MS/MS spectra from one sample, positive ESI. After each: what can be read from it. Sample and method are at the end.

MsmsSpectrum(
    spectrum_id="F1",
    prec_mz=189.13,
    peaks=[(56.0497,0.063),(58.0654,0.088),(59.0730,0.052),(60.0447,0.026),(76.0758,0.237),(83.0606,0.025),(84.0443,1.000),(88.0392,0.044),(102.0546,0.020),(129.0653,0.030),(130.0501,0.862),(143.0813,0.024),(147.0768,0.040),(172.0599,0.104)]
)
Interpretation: No confident match or formula. Retention 587 s.

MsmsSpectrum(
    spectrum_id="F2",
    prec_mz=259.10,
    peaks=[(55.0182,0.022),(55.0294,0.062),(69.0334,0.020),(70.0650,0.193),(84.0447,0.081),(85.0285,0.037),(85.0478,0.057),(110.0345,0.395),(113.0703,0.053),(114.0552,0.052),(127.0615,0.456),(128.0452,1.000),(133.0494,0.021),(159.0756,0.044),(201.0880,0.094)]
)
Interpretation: Fragments with one fitting formula: 55.0294 C2H3N2+. Retention 588 s.

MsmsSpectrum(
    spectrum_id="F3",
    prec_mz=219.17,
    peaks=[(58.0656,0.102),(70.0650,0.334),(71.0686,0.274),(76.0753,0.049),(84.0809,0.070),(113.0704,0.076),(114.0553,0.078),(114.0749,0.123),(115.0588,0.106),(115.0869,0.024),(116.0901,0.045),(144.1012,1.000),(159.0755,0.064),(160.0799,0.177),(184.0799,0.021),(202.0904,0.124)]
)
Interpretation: Fragments with one fitting formula: 84.0809 C5H10N+, 70.0650 C4H8N+, 58.0656 C3H8N+. Retention 588 s.

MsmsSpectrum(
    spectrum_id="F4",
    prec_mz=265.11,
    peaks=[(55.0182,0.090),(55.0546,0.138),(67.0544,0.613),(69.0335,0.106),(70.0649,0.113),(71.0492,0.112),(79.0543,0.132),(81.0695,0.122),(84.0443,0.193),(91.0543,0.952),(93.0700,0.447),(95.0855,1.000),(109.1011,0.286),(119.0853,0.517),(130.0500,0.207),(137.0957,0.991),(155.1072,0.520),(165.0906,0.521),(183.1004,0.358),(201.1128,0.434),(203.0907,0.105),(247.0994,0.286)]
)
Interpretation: Fragments with one fitting formula: 155.1072 C9H15O2+, 137.0957 C9H13O+, 119.0853 C9H11+, 109.1011 C8H13+, 95.0855 C7H11+, 93.0700 C7H9+, 91.0543 C7H7+, 84.0443 C4H6NO+, 81.0695 C6H9+, 79.0543 C6H7+, 71.0492 C4H7O+, 70.0649 C4H8N+, 69.0335 C4H5O+, 67.0544 C5H7+, 55.0546 C4H7+, 55.0182 C3H3O+. Retention 589 s.

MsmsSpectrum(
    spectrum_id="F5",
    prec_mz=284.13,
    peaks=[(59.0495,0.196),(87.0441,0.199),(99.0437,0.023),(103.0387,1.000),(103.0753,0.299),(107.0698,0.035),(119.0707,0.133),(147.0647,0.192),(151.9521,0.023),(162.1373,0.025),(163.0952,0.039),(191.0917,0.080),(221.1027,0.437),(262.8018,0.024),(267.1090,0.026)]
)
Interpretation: Fragments with one fitting formula: 119.0707 C5H11O3+, 103.0753 C5H11O2+, 103.0387 C4H7O3+, 87.0441 C4H7O2+, 59.0495 C3H7O+. Retention 590 s.

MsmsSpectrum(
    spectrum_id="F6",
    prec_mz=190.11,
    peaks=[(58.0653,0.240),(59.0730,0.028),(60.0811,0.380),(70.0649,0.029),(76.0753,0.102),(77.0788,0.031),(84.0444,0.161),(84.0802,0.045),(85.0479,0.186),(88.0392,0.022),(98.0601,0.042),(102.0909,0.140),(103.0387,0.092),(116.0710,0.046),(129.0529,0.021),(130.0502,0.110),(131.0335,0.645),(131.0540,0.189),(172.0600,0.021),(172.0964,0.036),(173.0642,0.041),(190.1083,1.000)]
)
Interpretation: Fragments with one fitting formula: 60.0811 C3H10N+, 58.0653 C3H8N+. Retention 590 s.

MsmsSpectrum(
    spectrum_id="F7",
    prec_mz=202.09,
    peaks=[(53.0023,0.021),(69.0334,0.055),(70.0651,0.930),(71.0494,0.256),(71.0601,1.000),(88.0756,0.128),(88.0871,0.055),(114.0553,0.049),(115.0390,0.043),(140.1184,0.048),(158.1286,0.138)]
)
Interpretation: Fragments with one fitting formula: 88.0756 C4H10NO+, 71.0494 C4H7O+, 70.0651 C4H8N+, 69.0334 C4H5O+. Retention 591 s.

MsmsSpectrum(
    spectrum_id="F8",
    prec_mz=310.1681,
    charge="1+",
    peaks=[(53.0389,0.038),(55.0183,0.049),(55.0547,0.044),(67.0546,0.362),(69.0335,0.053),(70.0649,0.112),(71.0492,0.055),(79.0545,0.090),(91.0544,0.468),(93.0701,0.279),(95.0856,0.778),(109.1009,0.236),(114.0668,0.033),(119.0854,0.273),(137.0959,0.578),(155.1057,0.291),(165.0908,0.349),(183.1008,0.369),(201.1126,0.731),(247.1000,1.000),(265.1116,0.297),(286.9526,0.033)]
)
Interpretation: Fragments with one fitting formula: 137.0959 C9H13O+, 119.0854 C9H11+, 109.1009 C8H13+, 95.0856 C7H11+, 93.0701 C7H9+, 91.0544 C7H7+, 79.0545 C6H7+, 71.0492 C4H7O+, 70.0649 C4H8N+, 69.0335 C4H5O+, 67.0546 C5H7+. Retention 592 s.

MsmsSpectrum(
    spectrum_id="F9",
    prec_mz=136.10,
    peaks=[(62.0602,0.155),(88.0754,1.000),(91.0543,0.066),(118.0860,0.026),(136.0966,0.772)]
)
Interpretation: Fragments with one fitting formula: 91.0543 C7H7+. Retention 593 s.

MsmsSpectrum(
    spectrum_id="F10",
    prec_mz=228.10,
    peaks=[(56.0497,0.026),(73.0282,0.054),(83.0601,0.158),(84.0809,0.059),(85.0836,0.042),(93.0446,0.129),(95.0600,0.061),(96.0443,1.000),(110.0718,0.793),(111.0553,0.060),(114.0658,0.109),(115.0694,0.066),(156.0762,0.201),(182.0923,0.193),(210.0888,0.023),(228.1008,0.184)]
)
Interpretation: Fragments with one fitting formula: 110.0718 C5H8N3+, 96.0443 C5H6NO+, 95.0600 C5H7N2+, 93.0446 C5H5N2+, 84.0809 C5H10N+, 83.0601 C4H7N2+, 73.0282 C3H5O2+. Retention 594 s.

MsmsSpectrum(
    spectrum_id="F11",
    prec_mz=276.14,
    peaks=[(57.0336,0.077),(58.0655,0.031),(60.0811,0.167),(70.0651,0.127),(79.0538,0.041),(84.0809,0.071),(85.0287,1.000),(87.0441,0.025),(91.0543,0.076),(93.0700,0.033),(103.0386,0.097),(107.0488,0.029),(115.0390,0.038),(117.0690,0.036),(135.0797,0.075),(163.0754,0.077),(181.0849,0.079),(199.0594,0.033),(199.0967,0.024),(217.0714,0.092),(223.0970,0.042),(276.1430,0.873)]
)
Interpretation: Fragments with one fitting formula: 91.0543 C7H7+, 84.0809 C5H10N+, 70.0651 C4H8N+, 60.0811 C3H10N+, 57.0336 C3H5O+. Retention 596 s.

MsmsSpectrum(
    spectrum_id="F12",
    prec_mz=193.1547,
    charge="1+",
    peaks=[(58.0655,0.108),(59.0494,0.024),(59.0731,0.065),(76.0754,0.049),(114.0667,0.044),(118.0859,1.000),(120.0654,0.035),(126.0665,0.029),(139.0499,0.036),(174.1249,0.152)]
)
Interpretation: Fragments with one fitting formula: 118.0859 C5H12NO2+, 58.0655 C3H8N+. Retention 596 s.

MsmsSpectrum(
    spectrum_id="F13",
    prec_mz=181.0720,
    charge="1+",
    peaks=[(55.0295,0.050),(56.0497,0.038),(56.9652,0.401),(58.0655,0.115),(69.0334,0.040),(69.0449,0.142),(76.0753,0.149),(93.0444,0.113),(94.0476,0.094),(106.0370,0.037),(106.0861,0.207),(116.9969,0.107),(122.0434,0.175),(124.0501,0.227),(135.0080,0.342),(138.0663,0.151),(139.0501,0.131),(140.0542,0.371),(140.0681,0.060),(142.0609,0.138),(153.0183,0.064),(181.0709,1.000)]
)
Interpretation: Fragments with one fitting formula: 139.0501 C6H7N2O2+, 138.0663 C6H8N3O+, 124.0501 C5H6N3O+, 106.0861 C4H12NO2+, 93.0444 C5H5N2+, 76.0753 C3H10NO+, 69.0449 C3H5N2+, 58.0655 C3H8N+, 56.0497 C3H6N+, 55.0295 C2H3N2+. Retention 597 s.

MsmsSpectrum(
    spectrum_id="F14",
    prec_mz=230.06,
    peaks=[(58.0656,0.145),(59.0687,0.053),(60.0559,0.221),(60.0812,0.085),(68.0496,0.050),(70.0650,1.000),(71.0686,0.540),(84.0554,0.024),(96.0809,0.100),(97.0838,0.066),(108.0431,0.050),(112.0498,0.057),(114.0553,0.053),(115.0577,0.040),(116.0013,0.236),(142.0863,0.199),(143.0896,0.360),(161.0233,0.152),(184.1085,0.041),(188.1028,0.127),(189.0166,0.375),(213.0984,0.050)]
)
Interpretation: Fragments with one fitting formula: 142.0863 C7H12NO2+, 114.0553 C5H8NO2+, 96.0809 C6H10N+, 70.0650 C4H8N+, 60.0812 C3H10N+, 58.0656 C3H8N+. Retention 597 s.

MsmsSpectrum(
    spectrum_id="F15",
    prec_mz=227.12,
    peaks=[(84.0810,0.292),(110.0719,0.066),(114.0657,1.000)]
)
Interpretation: Possibly a dimer of the ion at 114.0657. Fragments with one fitting formula: 84.0810 C5H10N+. Retention 597 s.

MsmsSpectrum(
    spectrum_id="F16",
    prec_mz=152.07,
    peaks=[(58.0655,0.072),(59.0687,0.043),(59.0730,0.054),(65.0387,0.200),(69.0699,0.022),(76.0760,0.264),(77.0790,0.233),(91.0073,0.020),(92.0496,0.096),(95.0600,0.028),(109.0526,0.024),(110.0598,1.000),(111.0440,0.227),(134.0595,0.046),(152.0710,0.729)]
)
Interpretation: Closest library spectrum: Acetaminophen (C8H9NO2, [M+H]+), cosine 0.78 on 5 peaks; too weak to name it. Fragments with one fitting formula: 111.0440 C6H7O2+, 110.0598 C6H8NO+, 92.0496 C6H6N+, 76.0760 C3H10NO+, 65.0387 C5H5+, 58.0655 C3H8N+. Retention 597 s.

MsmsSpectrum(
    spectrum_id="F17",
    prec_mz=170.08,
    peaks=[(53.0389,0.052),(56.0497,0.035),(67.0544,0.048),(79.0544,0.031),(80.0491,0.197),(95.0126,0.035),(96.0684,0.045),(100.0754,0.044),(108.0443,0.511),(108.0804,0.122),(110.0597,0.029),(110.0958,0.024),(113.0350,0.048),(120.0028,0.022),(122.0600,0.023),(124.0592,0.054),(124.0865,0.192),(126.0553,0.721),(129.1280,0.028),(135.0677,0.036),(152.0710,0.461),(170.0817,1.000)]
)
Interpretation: Fragments with one fitting formula: 152.0710 C8H10NO2+, 126.0553 C6H8NO2+, 124.0865 C6H10N3+, 113.0350 C4H5N2O2+, 108.0804 C7H10N+, 108.0443 C6H6NO+, 100.0754 C5H10NO+, 80.0491 C5H6N+, 67.0544 C5H7+, 53.0389 C4H5+. Retention 598 s.

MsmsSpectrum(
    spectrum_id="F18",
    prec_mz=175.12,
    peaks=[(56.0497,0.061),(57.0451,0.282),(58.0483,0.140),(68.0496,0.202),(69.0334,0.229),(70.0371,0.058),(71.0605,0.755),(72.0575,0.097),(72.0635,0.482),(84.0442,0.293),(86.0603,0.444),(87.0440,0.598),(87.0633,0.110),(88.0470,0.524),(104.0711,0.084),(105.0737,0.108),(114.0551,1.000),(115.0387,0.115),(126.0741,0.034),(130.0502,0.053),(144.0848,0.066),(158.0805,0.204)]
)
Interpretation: Fragments with one fitting formula: 114.0551 C5H8NO2+, 104.0711 C4H10NO2+, 86.0603 C4H8NO+, 84.0442 C4H6NO+, 71.0605 C3H7N2+, 68.0496 C4H6N+, 57.0451 C2H5N2+, 56.0497 C3H6N+. Retention 599 s.

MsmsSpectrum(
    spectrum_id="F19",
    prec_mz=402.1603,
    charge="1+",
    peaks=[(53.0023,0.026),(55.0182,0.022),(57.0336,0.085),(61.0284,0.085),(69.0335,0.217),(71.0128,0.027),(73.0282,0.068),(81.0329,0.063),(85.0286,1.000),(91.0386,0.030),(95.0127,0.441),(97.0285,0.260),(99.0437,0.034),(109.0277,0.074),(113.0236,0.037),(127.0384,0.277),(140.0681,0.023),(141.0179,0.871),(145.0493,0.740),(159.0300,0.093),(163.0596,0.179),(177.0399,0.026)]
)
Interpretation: Fragments with one fitting formula: 145.0493 C6H9O4+, 97.0285 C5H5O2+, 95.0127 C5H3O2+, 85.0286 C4H5O2+, 73.0282 C3H5O2+, 69.0335 C4H5O+, 61.0284 C2H5O2+, 57.0336 C3H5O+. Retention 599 s.

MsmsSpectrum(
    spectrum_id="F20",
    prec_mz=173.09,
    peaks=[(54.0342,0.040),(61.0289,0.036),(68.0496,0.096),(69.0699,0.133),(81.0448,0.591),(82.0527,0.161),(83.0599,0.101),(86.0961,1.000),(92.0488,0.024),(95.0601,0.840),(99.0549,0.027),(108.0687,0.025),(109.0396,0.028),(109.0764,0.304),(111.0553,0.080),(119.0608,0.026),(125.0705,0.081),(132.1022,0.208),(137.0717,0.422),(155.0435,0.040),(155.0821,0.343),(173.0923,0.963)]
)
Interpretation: Fragments with one fitting formula: 125.0705 C6H9N2O+, 95.0601 C5H7N2+, 86.0961 C5H12N+, 83.0599 C4H7N2+. Retention 600 s.

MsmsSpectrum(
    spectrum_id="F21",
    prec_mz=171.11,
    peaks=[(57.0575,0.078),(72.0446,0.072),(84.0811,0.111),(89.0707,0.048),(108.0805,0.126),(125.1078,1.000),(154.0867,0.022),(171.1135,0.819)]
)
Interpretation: No confident match or formula. Retention 601 s.

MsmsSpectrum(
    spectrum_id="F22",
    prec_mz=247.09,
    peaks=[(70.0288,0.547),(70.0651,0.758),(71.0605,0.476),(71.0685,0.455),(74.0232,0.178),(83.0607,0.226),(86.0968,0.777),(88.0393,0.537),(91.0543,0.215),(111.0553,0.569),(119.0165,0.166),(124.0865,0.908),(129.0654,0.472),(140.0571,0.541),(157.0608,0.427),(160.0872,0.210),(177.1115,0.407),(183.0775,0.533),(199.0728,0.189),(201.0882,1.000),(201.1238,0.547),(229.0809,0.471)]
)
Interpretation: Fragments with one fitting formula: 124.0865 C6H10N3+, 111.0553 C5H7N2O+, 91.0543 C7H7+, 88.0393 C3H6NO2+, 83.0607 C4H7N2+, 74.0232 C2H4NO2+, 71.0605 C3H7N2+, 70.0651 C4H8N+, 70.0288 C3H4NO+. Retention 602 s.

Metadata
Organism: Homo sapiens
Mass spectrometer: Q Exactive
Preparation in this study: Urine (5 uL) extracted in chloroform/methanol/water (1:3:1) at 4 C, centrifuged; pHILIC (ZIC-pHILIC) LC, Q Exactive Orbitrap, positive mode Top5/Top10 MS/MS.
Method: pHILIC, Q Exactive, positive mode MS/MS
Smoking: Smoker
Clinical group: resistant hypertension patients
Extract: chloroform/methanol/water (1:3:1)
Material: urine
Data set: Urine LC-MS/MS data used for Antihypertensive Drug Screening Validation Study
